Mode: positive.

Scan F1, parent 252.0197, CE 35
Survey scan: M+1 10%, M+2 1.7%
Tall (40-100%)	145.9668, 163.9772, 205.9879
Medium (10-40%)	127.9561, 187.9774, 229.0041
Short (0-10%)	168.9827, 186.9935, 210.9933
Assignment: Likely inorganic or metal-containing ion. (p = 0.80). tR 13.4 min.

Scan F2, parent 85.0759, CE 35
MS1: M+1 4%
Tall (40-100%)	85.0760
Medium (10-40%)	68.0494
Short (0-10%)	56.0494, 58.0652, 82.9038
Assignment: Ion C4H9N2+, likely [M+H]+ of C4H8N2; structure open. (p = 0.70). tR 13.4 min.
Peak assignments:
- 56.0494: C3H6N+ loss of CH3N
- 58.0652: C3H8N+ loss of HCN
- 68.0494: C4H6N+ loss of NH3
- 85.0760: precursor
Structure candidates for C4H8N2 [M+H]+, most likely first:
- 4-aminobutanenitrile, N#CCCCN: 0.06
- 2-methylpropane-1,3-diimine, CC(C=N)C=N: 0.04
- other: 0.90

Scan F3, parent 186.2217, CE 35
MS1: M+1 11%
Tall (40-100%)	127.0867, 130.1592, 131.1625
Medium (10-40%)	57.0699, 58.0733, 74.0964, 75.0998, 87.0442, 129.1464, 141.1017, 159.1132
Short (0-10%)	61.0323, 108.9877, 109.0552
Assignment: The ion is C12H28N+. Some main peaks are unassigned, so the spectrum may be mixed. tR 13.5 min.

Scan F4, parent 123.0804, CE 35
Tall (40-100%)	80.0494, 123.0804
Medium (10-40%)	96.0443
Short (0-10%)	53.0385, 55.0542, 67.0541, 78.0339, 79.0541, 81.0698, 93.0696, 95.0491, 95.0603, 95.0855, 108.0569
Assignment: Best ion formula, uncertain: C8H11O+. This spectrum alone may not be enough to confirm it. The spectrum may be mixed. tR 13.5 min.

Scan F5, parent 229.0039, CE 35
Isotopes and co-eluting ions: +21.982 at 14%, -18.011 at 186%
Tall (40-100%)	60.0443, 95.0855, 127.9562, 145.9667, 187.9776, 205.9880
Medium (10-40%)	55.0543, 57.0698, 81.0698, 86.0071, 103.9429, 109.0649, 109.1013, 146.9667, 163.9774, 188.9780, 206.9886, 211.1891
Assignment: Formula: undetermined. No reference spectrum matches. tR 13.5 min.

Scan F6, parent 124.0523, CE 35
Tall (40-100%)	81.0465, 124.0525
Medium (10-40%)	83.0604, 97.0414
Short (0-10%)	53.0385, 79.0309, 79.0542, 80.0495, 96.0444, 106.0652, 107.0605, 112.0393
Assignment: Mass differences fit HNCO to 81.0465. Fragments with one fitting formula: 96.0444 C5H6NO+, 80.0495 C5H6N+, 79.0542 C6H7+, 53.0385 C4H5+. Formula: undetermined. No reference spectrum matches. The spectrum may be mixed. tR 13.5 min.

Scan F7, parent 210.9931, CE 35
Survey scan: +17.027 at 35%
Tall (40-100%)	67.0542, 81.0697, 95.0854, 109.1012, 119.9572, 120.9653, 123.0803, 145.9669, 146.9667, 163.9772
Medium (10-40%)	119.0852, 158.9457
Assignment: Likely inorganic or metal-containing ion. This scan alone may not settle the call. (p = 0.78). tR 13.5 min.

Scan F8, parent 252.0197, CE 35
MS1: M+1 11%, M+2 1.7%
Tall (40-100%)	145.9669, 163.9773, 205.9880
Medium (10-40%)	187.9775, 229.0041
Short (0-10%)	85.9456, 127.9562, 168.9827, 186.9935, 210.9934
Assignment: Likely inorganic or metal-containing ion. (p = 0.80). tR 13.5 min.

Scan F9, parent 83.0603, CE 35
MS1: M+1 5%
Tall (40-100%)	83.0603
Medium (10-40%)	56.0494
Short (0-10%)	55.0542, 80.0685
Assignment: Ion C4H7N2+, likely [M+H]+ of C4H6N2; structure open. (p = 0.77). tR 13.5 min.
Peak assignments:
- 56.0494: C3H6N+ loss of HCN
- 83.0603: precursor
Structure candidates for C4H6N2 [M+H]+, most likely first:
- Fomepizole, Cc1cn[nH]c1: 0.17
- 1-Methylimidazole, Cn1ccnc1: 0.05
- 4-methylimidazole, Cc1cnc[nH]1: 0.04
- other: 0.74

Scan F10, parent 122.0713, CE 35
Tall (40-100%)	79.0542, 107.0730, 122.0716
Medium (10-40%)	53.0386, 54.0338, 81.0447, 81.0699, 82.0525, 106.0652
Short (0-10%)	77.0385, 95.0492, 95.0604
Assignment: Ion C6H8N3+, likely [M+H]+ of C6H7N3; structure open. The spectrum may be mixed. tR 13.5 min.

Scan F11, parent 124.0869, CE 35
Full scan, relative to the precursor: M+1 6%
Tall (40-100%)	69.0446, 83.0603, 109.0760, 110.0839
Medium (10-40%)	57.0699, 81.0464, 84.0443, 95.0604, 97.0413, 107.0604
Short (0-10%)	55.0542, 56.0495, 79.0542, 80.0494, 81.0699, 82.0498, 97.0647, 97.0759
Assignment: The ion is C6H10N3+. tR 13.5 min.

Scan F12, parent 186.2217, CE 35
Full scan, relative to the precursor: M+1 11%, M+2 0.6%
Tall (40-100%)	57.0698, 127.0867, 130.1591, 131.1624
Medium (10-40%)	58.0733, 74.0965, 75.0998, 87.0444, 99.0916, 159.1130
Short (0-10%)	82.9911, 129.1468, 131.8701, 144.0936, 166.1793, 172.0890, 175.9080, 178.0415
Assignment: The ion is C12H28N+. Some main peaks are unassigned, so the spectrum may be mixed. tR 13.5 min.

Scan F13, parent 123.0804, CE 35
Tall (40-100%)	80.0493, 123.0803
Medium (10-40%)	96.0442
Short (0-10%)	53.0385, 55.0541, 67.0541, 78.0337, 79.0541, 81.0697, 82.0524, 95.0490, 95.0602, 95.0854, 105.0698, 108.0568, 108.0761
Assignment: Best ion formula, uncertain: C8H11O+. This spectrum alone may not be enough to confirm it. The spectrum may be mixed. tR 13.5 min.

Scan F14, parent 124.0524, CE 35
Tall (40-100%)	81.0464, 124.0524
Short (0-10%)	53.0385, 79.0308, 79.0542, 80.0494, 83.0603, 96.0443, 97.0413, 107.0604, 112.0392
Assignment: Mass differences fit HNCO to 81.0464. Fragments with one fitting formula: 96.0443 C5H6NO+, 80.0494 C5H6N+, 79.0542 C6H7+, 53.0385 C4H5+. Formula: undetermined. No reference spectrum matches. The spectrum may be mixed. tR 13.6 min.

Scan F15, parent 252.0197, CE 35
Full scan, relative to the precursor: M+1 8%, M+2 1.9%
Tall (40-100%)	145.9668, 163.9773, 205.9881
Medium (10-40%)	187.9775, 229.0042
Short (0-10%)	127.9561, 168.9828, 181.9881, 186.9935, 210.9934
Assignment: Likely inorganic or metal-containing ion. (p = 0.80). tR 13.6 min.

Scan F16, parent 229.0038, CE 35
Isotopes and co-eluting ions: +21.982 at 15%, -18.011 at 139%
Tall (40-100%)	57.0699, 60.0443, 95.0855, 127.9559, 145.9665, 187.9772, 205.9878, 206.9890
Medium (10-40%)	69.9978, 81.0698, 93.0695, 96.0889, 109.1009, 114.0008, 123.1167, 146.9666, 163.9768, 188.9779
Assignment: Formula: undetermined. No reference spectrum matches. tR 13.6 min.

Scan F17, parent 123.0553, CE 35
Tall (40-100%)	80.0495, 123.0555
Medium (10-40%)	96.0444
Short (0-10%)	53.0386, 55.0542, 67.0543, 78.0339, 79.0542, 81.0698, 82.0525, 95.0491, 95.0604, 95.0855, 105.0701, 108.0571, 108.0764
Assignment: [M+H]+ of C6H6N2O; probably Nicotinamide, NC(=O)c1cccnc1 or a near isomer. Class: Pyridines and derivatives. (p = 0.77) The spectrum may be mixed. tR 13.6 min.
Peak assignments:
- 53.0386: C4H5+ loss of C2H2N2O
- 55.0542: C4H7+ loss of C2N2O
- 67.0543: C5H7+ loss of CN2O
- 78.0339: C5H4N+ loss of CH3NO
- 80.0495: C5H6N+ loss of HNCO
- 95.0604: C5H7N2+ loss of CO
- 96.0444: C5H6NO+ loss of HCN
- 123.0555: precursor
Structure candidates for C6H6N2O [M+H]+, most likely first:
- Nicotinamide, NC(=O)c1cccnc1: 0.46
- other: 0.54

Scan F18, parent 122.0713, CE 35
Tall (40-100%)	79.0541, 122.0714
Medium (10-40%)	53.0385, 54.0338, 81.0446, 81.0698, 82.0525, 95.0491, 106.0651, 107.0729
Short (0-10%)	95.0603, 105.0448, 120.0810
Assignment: The ion is C6H8N3+. The spectrum may be mixed. tR 13.6 min.

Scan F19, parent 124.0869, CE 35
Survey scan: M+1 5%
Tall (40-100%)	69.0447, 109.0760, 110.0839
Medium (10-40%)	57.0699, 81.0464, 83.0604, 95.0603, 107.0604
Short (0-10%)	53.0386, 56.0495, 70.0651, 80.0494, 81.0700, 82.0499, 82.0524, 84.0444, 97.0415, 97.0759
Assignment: The ion is C6H10N3+. tR 13.6 min.

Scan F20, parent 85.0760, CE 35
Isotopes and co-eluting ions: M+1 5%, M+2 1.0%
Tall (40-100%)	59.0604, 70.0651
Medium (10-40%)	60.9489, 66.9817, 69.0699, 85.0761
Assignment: The ion is C4H9N2+. May be an in-source fragment. tR 13.6 min.

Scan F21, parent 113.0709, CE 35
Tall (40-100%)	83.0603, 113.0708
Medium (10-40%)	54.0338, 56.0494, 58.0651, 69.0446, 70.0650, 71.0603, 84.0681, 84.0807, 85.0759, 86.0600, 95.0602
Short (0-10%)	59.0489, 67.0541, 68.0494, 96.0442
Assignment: Ion C5H9N2O+, likely [M+H]+ of C5H8N2O; structure open. (p = 0.84) The spectrum may be mixed. tR 13.6 min.
Peak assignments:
- 54.0338: C3H4N+ loss of C2H5NO
- 56.0494: C3H6N+ loss of C2H3NO
- 58.0651: C3H8N+ loss of C2HNO
- 59.0489: C3H7O+ loss of C2H2N2
- 68.0494: C4H6N+ loss of CH3NO
- 69.0446: C3H5N2+ loss of C2H4O
- 70.0650: C4H8N+ loss of HNCO
- 71.0603: C3H7N2+ loss of C2H2O
- 83.0603: C4H7N2+ loss of CH2O
- 85.0759: C4H9N2+ loss of CO
- 86.0600: C4H8NO+ loss of HCN
- 95.0602: C5H7N2+ loss of H2O
- 96.0442: C5H6NO+ loss of NH3
- 113.0708: precursor

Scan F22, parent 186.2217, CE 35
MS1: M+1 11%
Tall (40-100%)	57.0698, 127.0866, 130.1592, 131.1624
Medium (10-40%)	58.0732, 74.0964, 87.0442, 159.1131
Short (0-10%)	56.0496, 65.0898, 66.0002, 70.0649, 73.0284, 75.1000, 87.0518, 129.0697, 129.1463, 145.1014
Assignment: The ion is C12H28N+. Some main peaks are unassigned, so the spectrum may be mixed. tR 13.6 min.

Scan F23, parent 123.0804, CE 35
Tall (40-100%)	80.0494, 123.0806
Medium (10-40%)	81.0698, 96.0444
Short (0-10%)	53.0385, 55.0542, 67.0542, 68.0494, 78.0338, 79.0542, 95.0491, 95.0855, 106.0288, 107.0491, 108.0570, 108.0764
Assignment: Best ion formula, uncertain: C8H11O+. This spectrum alone may not be enough to confirm it. The spectrum may be mixed. tR 13.6 min.

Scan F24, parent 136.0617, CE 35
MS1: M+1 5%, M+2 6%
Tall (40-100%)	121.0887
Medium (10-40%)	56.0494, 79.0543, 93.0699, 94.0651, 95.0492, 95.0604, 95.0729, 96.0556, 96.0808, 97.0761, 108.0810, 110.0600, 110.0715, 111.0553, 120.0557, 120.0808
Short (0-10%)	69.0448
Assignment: The ion is C5H6N5+. This scan alone may not settle the call. Some main peaks are unassigned, so the spectrum may be mixed. tR 13.6 min.

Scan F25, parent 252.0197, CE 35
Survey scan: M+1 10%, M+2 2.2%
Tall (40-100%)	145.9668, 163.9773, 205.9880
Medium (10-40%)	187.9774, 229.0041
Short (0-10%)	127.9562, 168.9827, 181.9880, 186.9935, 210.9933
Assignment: Likely inorganic or metal-containing ion. (p = 0.80). tR 13.6 min.

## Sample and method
Source: Homo sapiens
Acquired on: Thermo Orbitrap Fusion Lumos Tribrid
This injection: clinical group: leukemia; method: HILIC positive mode; material: pre-infusion CD19 CAR-T cells; sample source: CAR-T cells; outcome: Long term responders
Dataset: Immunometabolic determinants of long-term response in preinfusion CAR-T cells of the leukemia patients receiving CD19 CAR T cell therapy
